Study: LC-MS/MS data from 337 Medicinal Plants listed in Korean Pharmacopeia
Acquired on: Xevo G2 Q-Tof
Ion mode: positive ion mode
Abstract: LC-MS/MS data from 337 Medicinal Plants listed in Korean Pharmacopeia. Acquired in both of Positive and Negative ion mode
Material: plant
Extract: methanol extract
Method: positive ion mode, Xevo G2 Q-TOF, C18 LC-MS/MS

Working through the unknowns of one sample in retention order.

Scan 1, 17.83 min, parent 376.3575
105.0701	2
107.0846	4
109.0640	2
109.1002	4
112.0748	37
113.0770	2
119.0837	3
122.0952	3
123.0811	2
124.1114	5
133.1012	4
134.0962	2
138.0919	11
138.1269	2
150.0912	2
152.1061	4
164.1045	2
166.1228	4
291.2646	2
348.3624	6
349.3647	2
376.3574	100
Likely formula C25H45NO ([M+H]+, ion C25H46NO+). Confidence 0.94.
Peaks: 105.0701: C8H9+; 107.0846: C8H11+; 109.0640: C7H9O+; 109.1002: C8H13+; 112.0748: C6H10NO+; 119.0837: C9H11+; 122.0952: C8H12N+; 123.0811: C8H11O+; 124.1114: C8H14N+; 133.1012: C10H13+; 134.0962: C9H12N+; 138.0919: C8H12NO+; 138.1269: C9H16N+; 150.0912: C9H12NO+; 152.1061: C9H14NO+; 166.1228: C10H16NO+; 291.2646: C20H35O+; 348.3624: C24H46N+; 376.3574: C25H46NO+ (precursor)

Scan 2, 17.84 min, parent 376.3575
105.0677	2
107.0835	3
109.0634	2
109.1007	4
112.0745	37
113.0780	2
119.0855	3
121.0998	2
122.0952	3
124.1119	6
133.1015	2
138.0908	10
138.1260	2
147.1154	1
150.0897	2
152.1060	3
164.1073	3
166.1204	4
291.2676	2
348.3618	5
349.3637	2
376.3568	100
Likely formula C25H45NO ([M+H]+, ion C25H46NO+). Confidence 0.95.
Peaks: 107.0835: C8H11+; 109.0634: C7H9O+; 109.1007: C8H13+; 112.0745: C6H10NO+; 119.0855: C9H11+; 121.0998: C9H13+; 122.0952: C8H12N+; 124.1119: C8H14N+; 133.1015: C10H13+; 138.0908: C8H12NO+; 138.1260: C9H16N+; 150.0897: C9H12NO+; 152.1060: C9H14NO+; 164.1073: C10H14NO+; 166.1204: C10H16NO+; 291.2676: C20H35O+; 348.3618: C24H46N+; 376.3568: C25H46NO+ (precursor)

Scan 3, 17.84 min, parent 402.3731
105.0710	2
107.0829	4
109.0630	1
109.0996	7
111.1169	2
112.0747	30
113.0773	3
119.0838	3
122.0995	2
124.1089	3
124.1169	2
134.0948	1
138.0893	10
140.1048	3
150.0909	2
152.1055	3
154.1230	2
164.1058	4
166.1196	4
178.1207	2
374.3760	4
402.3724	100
Tentatively the lipid FA 22:3 amide of piperidine (C27H47NO, [M+H]+). Confidence 0.74.
Peaks: 109.0630: C7H9O+; 109.0996: C8H13+; 111.1169: C8H15+; 112.0747: C6H10NO+; 119.0838: C9H11+; 134.0948: C9H12N+; 138.0893: C8H12NO+; 140.1048: C8H14NO+; 150.0909: C9H12NO+; 152.1055: C9H14NO+; 154.1230: C9H16NO+; 164.1058: C10H14NO+; 178.1207: C11H16NO+; 374.3760: C26H48N+; 402.3724: C27H48NO+ (precursor)

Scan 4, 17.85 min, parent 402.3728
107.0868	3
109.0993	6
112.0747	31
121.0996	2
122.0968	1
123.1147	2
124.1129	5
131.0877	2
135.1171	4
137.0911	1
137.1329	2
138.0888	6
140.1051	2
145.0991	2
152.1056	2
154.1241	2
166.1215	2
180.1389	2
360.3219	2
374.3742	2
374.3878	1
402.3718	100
Tentatively the lipid FA 22:3 amide of piperidine (C27H47NO, [M+H]+). Confidence 0.73.
Peaks: 109.0993: C8H13+; 112.0747: C6H10NO+; 121.0996: C9H13+; 122.0968: C8H12N+; 123.1147: C9H15+; 135.1171: C10H15+; 137.1329: C10H17+; 140.1051: C8H14NO+; 145.0991: C11H13+; 152.1056: C9H14NO+; 166.1215: C10H16NO+; 360.3219: C24H42NO+; 374.3742: C26H48N+; 402.3718: C27H48NO+ (precursor)

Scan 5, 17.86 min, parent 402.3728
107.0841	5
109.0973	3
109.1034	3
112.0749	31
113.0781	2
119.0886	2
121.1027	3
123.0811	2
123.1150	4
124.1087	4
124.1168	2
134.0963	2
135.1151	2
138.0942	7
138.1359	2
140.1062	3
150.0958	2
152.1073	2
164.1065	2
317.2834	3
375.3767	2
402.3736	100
Tentatively the lipid FA 22:3 amide of piperidine (C27H47NO, [M+H]+). Confidence 0.74.
Peaks: 107.0841: C8H11+; 112.0749: C6H10NO+; 123.1150: C9H15+; 134.0963: C9H12N+; 135.1151: C10H15+; 140.1062: C8H14NO+; 152.1073: C9H14NO+; 164.1065: C10H14NO+; 317.2834: C22H37O+; 402.3736: C27H48NO+ (precursor)

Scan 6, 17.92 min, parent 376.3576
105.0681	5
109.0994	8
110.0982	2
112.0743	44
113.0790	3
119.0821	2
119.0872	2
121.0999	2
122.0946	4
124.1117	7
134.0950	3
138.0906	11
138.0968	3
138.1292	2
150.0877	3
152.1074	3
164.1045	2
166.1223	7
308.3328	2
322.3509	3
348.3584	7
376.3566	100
Likely formula C25H45NO ([M+H]+, ion C25H46NO+). Confidence 0.94.
Peaks: 105.0681: C8H9+; 109.0994: C8H13+; 112.0743: C6H10NO+; 121.0999: C9H13+; 122.0946: C8H12N+; 124.1117: C8H14N+; 134.0950: C9H12N+; 138.0906: C8H12NO+; 152.1074: C9H14NO+; 166.1223: C10H16NO+; 348.3584: C24H46N+; 376.3566: C25H46NO+ (precursor)

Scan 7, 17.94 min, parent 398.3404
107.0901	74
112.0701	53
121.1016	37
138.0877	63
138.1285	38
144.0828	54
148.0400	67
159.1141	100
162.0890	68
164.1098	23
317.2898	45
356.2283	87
Ion formula C25H45NNaO+; adduct and structure open. Another ion of the same compound would help confirm this. Some main peaks are unassigned, so the spectrum may be mixed.

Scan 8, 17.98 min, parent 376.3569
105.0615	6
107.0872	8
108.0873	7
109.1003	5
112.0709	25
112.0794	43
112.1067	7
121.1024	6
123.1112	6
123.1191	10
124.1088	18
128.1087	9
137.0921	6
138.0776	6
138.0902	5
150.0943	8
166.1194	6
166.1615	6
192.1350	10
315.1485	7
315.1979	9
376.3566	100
Ion formula C25H46NO+; adduct and structure open. This scan alone may not settle the call.

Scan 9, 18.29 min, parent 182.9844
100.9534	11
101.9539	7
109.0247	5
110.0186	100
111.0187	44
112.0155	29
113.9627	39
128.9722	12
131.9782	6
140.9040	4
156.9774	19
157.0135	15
Likely inorganic or metal-containing ion. This scan alone may not settle the call. Confidence 0.77.

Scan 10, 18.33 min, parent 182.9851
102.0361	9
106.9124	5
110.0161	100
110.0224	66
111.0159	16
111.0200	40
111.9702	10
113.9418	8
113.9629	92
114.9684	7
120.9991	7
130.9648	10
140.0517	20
Likely inorganic or metal-containing ion. This scan alone may not settle the call. Confidence 0.77.

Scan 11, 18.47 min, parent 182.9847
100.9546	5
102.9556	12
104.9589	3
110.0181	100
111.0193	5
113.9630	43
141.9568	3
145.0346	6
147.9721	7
Likely inorganic or metal-containing ion. Confidence 0.80.

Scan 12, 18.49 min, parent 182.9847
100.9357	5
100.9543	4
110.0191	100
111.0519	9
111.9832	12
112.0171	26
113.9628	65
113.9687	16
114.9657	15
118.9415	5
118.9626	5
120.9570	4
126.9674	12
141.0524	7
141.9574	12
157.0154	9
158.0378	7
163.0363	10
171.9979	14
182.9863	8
Likely inorganic or metal-containing ion. This scan alone may not settle the call. Confidence 0.78.

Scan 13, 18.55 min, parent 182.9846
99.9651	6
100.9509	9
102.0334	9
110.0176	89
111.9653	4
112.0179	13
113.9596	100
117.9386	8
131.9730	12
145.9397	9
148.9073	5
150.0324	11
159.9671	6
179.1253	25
Likely inorganic or metal-containing ion. This scan alone may not settle the call. Confidence 0.76.

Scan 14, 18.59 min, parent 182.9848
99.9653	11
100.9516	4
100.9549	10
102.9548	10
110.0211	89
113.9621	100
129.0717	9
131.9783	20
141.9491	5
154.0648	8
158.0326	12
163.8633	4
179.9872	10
Likely inorganic or metal-containing ion. This scan alone may not settle the call. Confidence 0.76.

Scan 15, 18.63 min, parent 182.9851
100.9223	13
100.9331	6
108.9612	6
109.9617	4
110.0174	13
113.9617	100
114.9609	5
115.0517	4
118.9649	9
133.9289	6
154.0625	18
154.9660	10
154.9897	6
Likely inorganic or metal-containing ion. This scan alone may not settle the call. Confidence 0.77.

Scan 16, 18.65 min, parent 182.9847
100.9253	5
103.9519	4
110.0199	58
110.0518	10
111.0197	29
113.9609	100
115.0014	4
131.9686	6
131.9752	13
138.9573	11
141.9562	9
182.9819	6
Likely inorganic or metal-containing ion. This scan alone may not settle the call. Confidence 0.76.

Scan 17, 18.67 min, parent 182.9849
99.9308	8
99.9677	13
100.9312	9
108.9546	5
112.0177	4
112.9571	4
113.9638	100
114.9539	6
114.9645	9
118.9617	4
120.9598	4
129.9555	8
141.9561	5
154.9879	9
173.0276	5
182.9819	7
Likely inorganic or metal-containing ion. This scan alone may not settle the call. Confidence 0.77.

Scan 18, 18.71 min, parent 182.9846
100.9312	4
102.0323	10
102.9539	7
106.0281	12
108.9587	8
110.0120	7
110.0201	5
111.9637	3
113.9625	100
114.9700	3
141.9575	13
Likely inorganic or metal-containing ion. Confidence 0.80.

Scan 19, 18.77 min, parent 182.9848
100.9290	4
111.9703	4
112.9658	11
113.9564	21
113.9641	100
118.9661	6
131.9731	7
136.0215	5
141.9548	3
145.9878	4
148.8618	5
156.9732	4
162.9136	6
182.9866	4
Likely inorganic or metal-containing ion. This scan alone may not settle the call. Confidence 0.77.

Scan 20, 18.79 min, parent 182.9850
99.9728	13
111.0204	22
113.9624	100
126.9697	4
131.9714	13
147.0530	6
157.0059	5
Likely inorganic or metal-containing ion. This scan alone may not settle the call. Confidence 0.77.

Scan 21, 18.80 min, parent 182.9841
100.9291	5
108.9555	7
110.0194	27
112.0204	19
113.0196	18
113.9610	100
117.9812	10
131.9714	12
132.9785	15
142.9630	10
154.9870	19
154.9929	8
Likely inorganic or metal-containing ion. This scan alone may not settle the call. Confidence 0.77.

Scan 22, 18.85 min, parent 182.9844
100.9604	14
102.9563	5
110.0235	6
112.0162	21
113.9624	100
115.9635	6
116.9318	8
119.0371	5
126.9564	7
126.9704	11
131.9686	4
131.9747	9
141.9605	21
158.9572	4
Likely inorganic or metal-containing ion. This scan alone may not settle the call. Confidence 0.78.

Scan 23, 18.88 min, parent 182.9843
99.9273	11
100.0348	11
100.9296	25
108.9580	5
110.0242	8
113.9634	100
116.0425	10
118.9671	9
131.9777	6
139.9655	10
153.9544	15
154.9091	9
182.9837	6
Likely inorganic or metal-containing ion. This scan alone may not settle the call. Confidence 0.77.
